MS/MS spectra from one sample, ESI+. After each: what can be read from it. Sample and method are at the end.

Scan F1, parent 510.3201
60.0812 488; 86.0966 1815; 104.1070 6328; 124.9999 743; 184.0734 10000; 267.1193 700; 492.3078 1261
Tentatively the lipid LPC 16:1;O (C24H48NO8P, [M+H]+). Eluted at 274 s.
Assigned peaks: m/z 492.3078 C24H47NO7P+ (H2O lost) | m/z 184.0734 C5H15NO4P+ | m/z 124.9999 C2H6O4P+ | m/z 104.1070 C5H14NO+ | m/z 86.0966 C5H12N+ | m/z 60.0812 C3H10N+

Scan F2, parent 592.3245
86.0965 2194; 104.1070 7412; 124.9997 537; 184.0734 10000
Tentatively 2-(prostaglandin H2)-glycero-3-phosphocholine, CCCCCC(O)C=CC1C2CC(OO2)C1CC=CCCCC(=O)OC(CO)COP(=O)([O-])OCC[N+](C)(C)C or a related isomer (C28H50NO10P, [M+H]+). Likely class: Fatty Acyls. Eluted at 275 s.
Structure candidates for C28H50NO10P [M+H]+, most likely first: 2-(prostaglandin H2)-glycero-3-phosphocholine, CCCCCC(O)C=CC1C2CC(OO2)C1CC=CCCCC(=O)OC(CO)COP(=O)([O-])OCC[N+](C)(C)C (16%) | 2-(prostaglandin E2)-glycero-3-phosphocholine, CCCCCC(O)C=CC1C(O)CC(=O)C1CC=CCCCC(=O)OC(CO)COP(=O)([O-])OCC[N+](C)(C)C (12%) | not listed (72%)
Assigned peaks: m/z 184.0734 C5H15NO4P+ | m/z 124.9997 C2H6O4P+ | m/z 104.1070 C5H14NO+ | m/z 86.0965 C5H12N+

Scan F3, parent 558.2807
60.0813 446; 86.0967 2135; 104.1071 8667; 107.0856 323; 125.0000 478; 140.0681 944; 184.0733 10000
Fragments with one fitting formula: 104.1071 C5H14NO+, 86.0967 C5H12N+. Commonly read as 104.1071 (choline), though other structures fit. Tentative formulas, best first: C25H46NNaO9P+ (score 0.17, explains 86%). Eluted at 273 s.

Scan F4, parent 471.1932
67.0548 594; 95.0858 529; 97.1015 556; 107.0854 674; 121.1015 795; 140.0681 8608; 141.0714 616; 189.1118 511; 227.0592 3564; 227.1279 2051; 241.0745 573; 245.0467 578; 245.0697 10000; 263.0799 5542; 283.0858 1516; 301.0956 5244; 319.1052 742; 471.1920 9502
Fragments with one fitting formula: 121.1015 C9H13+, 107.0854 C8H11+, 97.1015 C7H13+, 95.0858 C7H11+, 67.0548 C5H7+. Eluted at 273 s.

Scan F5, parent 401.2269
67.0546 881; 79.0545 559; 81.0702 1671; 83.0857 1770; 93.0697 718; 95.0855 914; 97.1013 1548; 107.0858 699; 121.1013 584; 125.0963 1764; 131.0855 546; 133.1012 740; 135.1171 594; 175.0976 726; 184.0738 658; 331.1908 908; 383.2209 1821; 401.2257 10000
Fragments with one fitting formula: 135.1171 C10H15+, 133.1012 C10H13+, 131.0855 C10H11+, 125.0963 C8H13O+, 121.1013 C9H13+, 107.0858 C8H11+, 97.1013 C7H13+, 95.0855 C7H11+, 93.0697 C7H9+, 83.0857 C6H11+, 81.0702 C6H9+, 79.0545 C6H7+, 67.0546 C5H7+. Eluted at 275 s.

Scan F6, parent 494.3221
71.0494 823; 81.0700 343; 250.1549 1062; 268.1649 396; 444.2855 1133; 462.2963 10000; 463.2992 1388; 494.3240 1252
Neutral losses: CH4O to 462.2963. Tentative formulas, best first: C26H44N3O6+ (score 0.55, explains 92%). Top candidate: [M+H]+ of C26H43N3O6. Assuming C26H44N3O6+: fragment formulas: 462.2963 C25H40N3O5+, 444.2855 C25H38N3O4+, 250.1549 C13H20N3O2+, 71.0494 C4H7O+. Eluted at 276 s.

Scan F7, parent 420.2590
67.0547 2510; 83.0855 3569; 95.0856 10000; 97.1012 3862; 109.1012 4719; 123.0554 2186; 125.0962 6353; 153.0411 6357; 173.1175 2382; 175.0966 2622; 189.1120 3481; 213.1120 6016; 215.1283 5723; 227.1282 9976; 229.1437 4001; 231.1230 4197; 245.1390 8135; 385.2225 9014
Best ion formula, uncertain: C20H38NO8+. Eluted at 273 s.
Assigned peaks: m/z 385.2225 C20H33O7+ (H2O + NH3 lost) | m/z 245.1390 C12H21O5+ | m/z 231.1230 C11H19O5+ | m/z 229.1437 C12H21O4+ | m/z 227.1282 C12H19O4+ | m/z 215.1283 C11H19O4+ | m/z 213.1120 C11H17O4+ | m/z 189.1120 C9H17O4+ | m/z 175.0966 C8H15O4+ | m/z 173.1175 C9H17O3+ | m/z 125.0962 C8H13O+ | m/z 109.1012 C8H13+ | m/z 97.1012 C7H13+ | m/z 95.0856 C7H11+ | m/z 83.0855 C6H11+ | m/z 67.0547 C5H7+

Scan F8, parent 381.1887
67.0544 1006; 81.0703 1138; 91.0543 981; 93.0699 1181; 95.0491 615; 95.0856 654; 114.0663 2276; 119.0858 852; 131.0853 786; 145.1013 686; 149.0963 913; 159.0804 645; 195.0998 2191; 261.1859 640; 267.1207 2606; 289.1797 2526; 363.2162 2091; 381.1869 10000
Fragments with one fitting formula: 149.0963 C10H13O+, 145.1013 C11H13+, 131.0853 C10H11+, 119.0858 C9H11+, 114.0663 C4H8N3O+, 95.0856 C7H11+, 93.0699 C7H9+, 91.0543 C7H7+, 81.0703 C6H9+, 67.0544 C5H7+. Commonly read as 91.0543 (benzyl or tropylium), though other structures fit. Eluted at 272 s.
